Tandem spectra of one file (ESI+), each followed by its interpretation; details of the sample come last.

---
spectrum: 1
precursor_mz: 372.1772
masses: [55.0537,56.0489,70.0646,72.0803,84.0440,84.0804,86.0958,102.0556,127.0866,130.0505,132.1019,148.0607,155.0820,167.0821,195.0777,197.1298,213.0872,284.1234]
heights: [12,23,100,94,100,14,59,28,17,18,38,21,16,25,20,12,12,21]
assignment: ["C4H7+","C3H6N+","C4H8N+","C4H10N+","C4H6NO+","C5H10N+","C5H12N+","C4H8NO2+","C6H11N2O+","C5H8NO3+","C6H14NO2+","C5H10NO4+","C7H11N2O2+","C8H11N2O2+",null,null,"C9H13N2O4+","C12H18N3O5+"]
-> Tentative composition C16H26N3O7+. tR 459 s.

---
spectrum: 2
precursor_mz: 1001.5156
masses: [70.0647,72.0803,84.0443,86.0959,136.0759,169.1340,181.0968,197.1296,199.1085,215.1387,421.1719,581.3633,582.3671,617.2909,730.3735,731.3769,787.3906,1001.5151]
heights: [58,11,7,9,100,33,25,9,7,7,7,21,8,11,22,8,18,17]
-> By mass alone: 169.1340 C9H17N2O+, 136.0759 C8H10NO+, 86.0959 C5H12N+, 84.0443 C4H6NO+, 72.0803 C4H10N+, 70.0647 C4H8N+. Possible markers: 136.0759 (tyrosine immonium), 70.0647 (proline immonium). No formula scored well. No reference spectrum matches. tR 535 s.

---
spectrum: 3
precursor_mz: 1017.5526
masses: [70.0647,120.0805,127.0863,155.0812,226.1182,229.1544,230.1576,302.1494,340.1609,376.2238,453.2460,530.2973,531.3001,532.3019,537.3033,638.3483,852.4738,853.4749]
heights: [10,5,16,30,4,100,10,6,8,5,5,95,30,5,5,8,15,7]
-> By mass alone: 120.0805 C8H10N+, 70.0647 C4H8N+. No formula scored well. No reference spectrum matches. tR 557 s.

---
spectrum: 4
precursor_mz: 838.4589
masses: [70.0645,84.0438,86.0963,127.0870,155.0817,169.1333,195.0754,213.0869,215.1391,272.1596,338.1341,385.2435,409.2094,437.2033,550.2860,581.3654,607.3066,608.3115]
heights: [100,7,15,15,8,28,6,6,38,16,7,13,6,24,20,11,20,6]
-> By mass alone: 155.0817 C7H11N2O2+, 127.0870 C6H11N2O+, 86.0963 C5H12N+, 84.0438 C4H6NO+, 70.0645 C4H8N+. Possible markers: 86.0963 (leucine or isoleucine immonium), 70.0645 (proline immonium). No formula scored well. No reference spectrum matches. tR 566 s.

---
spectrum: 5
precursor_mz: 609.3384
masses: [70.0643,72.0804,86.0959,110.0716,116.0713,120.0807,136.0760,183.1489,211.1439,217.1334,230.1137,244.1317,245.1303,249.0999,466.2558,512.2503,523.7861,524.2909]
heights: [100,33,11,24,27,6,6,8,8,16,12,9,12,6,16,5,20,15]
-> By mass alone: 136.0760 C8H10NO+, 120.0807 C8H10N+, 116.0713 C5H10NO2+, 86.0959 C5H12N+, 72.0804 C4H10N+. No formula scored well. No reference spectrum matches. tR 584 s.

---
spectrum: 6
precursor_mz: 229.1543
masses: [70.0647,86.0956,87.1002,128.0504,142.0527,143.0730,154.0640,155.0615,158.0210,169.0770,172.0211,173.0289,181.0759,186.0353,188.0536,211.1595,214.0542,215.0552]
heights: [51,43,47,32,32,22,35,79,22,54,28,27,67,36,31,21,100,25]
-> By mass alone: 70.0647 C4H8N+. Possible markers: 70.0647 (proline immonium). No formula scored well. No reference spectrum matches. tR 589 s.

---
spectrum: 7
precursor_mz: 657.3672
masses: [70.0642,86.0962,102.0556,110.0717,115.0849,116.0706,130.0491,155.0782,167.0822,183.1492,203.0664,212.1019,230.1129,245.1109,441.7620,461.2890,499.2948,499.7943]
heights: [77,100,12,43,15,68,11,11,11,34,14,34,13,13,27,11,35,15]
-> By mass alone: 116.0706 C5H10NO2+, 102.0556 C4H8NO2+, 86.0962 C5H12N+. Possible markers: 86.0962 (leucine or isoleucine immonium). No formula scored well. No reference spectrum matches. tR 599 s.

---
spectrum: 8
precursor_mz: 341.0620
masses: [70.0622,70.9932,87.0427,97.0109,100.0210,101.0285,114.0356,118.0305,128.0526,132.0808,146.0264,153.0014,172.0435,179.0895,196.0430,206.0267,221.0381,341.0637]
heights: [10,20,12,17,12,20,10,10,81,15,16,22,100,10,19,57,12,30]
assignment: [null,null,null,"C5H5S+","C4H6NS+",null,null,null,"C6H10NS+","C9H10N+","C5H8NO2S+","C7H5O2S+","C7H10NO2S+","C11H15S+","C9H10NO2S+","C10H8NO2S+","C10H9N2O2S+","precursor"]
-> Ion C14H17N2O4S2+, likely [M+H]+ of C14H16N2O4S2; structure open. tR 620 s.
Chance of each structure for C14H16N2O4S2 [M+H]+: Degraded cephaloridine, CC1=C(C(=O)O)NC(C(C=O)NC(=O)Cc2cccs2)SC1 (21%); CC1(C(=O)O)CSC(C2CSC(c3ccc(O)cc3O)=N2)N1 (in silico) (3%); other (76%)

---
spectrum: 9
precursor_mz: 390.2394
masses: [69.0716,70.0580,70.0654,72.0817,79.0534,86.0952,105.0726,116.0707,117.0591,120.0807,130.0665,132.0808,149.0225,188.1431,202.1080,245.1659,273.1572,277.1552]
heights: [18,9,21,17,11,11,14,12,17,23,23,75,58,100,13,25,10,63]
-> By mass alone: 132.0808 C9H10N+, 120.0807 C8H10N+, 116.0707 C5H10NO2+, 70.0654 C4H8N+. Possible markers: 120.0807 (phenylalanine immonium), 70.0654 (proline immonium). Ranked ion formulas (unconfirmed): C21H32N3O4+ (score 0.09, explains 61%). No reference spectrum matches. tR 643 s.

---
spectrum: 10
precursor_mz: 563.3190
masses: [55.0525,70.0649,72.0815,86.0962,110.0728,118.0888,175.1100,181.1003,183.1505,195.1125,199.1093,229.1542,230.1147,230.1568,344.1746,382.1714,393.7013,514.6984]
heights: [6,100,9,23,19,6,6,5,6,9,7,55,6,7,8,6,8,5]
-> By mass alone: 86.0962 C5H12N+, 72.0815 C4H10N+, 70.0649 C4H8N+. Possible markers: 86.0962 (leucine or isoleucine immonium), 70.0649 (proline immonium). No formula scored well. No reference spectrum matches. tR 644 s.

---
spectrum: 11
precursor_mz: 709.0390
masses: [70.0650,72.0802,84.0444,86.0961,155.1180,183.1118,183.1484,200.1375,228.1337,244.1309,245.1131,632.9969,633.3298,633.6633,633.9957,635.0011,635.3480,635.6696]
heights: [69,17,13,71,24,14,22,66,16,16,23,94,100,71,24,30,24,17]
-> By mass alone: 155.1180 C8H15N2O+, 86.0961 C5H12N+, 84.0444 C4H6NO+, 72.0802 C4H10N+, 70.0650 C4H8N+. Possible markers: 86.0961 (leucine or isoleucine immonium), 70.0650 (proline immonium). No formula scored well. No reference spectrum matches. tR 653 s.

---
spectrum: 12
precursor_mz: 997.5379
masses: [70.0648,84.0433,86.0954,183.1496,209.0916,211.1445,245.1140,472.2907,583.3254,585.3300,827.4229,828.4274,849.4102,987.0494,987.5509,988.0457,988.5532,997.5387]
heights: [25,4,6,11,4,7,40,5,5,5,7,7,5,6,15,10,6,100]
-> By mass alone: 70.0648 C4H8N+. Possible markers: 70.0648 (proline immonium). No formula scored well. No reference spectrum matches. tR 659 s.

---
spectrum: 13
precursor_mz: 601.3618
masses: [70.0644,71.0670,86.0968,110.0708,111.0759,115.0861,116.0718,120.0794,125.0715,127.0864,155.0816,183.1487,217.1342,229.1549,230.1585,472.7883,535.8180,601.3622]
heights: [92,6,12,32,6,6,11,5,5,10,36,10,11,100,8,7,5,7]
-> By mass alone: 155.0816 C7H11N2O2+, 115.0861 C5H11N2O+, 110.0708 C5H8N3+, 86.0968 C5H12N+, 70.0644 C4H8N+. Possible markers: 110.0708 (histidine immonium), 70.0644 (proline immonium). No formula scored well. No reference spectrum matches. tR 662 s.

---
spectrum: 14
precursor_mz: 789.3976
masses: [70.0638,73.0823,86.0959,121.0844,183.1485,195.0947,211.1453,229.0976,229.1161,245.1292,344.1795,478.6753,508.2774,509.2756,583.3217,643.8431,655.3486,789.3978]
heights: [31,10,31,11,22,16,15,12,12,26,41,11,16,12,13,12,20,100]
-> By mass alone: 86.0959 C5H12N+. Possible markers: 86.0959 (leucine or isoleucine immonium). No formula scored well. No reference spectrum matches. tR 682 s.

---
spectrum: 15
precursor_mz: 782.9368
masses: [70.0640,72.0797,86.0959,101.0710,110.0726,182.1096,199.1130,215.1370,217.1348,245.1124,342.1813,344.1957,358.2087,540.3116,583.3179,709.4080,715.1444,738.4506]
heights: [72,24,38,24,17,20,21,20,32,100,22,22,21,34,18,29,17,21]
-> By mass alone: 101.0710 C4H9N2O+, 86.0959 C5H12N+. Possible markers: 86.0959 (leucine or isoleucine immonium). No formula scored well. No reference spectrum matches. tR 682 s.

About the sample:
Sample origin: Pseudomonas aeruginosa
Instrument: timsTOF Pro
Preparation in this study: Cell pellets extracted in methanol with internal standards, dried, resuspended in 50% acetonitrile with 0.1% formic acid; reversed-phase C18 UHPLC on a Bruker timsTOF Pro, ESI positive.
Sample metadata: medium: LB medium; extract: methanol; strain: isolate F2166; method: reversed-phase C18 LC-MS, ESI positive, timsTOF Pro; time: grown to OD600 about 2; material: bacterial cell pellet
Project: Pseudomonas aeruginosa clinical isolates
Tags: Pseudomonas aeruginosa
